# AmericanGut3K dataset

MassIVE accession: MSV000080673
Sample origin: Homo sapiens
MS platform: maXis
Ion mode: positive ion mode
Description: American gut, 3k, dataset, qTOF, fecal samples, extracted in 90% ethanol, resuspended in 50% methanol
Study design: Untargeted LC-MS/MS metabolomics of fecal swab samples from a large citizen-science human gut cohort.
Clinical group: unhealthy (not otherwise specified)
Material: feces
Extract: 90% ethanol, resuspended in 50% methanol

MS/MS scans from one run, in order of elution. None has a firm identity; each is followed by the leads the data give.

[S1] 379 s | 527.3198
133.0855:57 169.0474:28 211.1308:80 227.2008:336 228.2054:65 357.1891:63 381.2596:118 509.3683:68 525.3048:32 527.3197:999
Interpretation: Tentatively Rha-C10-C10, CCCCCCCC(CC(=O)O)OC(=O)CC(CCCCCCC)OC1OC(C)C(O)C(O)C1O or a related isomer (C26H48O9, [M+Na]+). Class: Fatty Acyls.
Peak assignments: 133.0855 C6H13O3+; 169.0474 C6H10NaO4+; 211.1308 C10H20NaO3+; 227.2008 C14H27O2+; 357.1891 C18H29O7+ (loss of C8H19NaO2); 381.2596 C20H38NaO5+ (loss of C6H10O4); 527.3197 precursor
Ranked candidates for C26H48O9 [M+Na]+: Rha-C10-C10, CCCCCCCC(CC(=O)O)OC(=O)CC(CCCCCCC)OC1OC(C)C(O)C(O)C1O (0.52); CCCCCCCC(O)CC(=O)OC(=O)C(O)CCCCCCCCC1OC(C)C(O)C(O)C1O (0.05); CCCCCCCCC(OC(=O)CC(CCCCCCC)OC1OC(C)C(O)C(O)C1O)C(=O)O (0.03); none of these (0.40)

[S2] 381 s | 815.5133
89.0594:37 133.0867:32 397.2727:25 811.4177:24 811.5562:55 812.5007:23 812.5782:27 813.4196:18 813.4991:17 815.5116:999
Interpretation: Tentative composition C41H76NaO14+. Another ion of the same compound would help confirm this.

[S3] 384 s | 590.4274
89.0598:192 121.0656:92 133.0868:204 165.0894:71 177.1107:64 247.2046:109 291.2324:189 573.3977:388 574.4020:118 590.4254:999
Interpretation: Tentatively CCCCCCCCCc1ccc(OCCOCCOCCOCCOCCOCCOCCOCCO)cc1 or a related isomer (C31H56O9, [M+NH4]+). A better scan would help confirm this.
Peak assignments: 247.2046 C17H27O+; 291.2324 C19H31O2+; 573.3977 C31H57O9+ (loss of NH3); 590.4254 precursor
Ranked candidates for C31H56O9 [M+NH4]+: CCCCCCCCCc1ccc(OCCOCCOCCOCCOCCOCCOCCOCCO)cc1 (0.38); CCCCCCC(C)(C)c1ccc(OCCOCCOCCOCCOCCOCCOCCOCCO)cc1 (0.18); CCCCCCCCCc1ccccc1OCCOCCOCCOCCOCCOCCOCCOCCO (0.04); CCC(C)CCC(CC)c1ccc(OCCOCCOCCOCCOCCOCCOCCOCCO)cc1 (0.03); none of these (0.37)
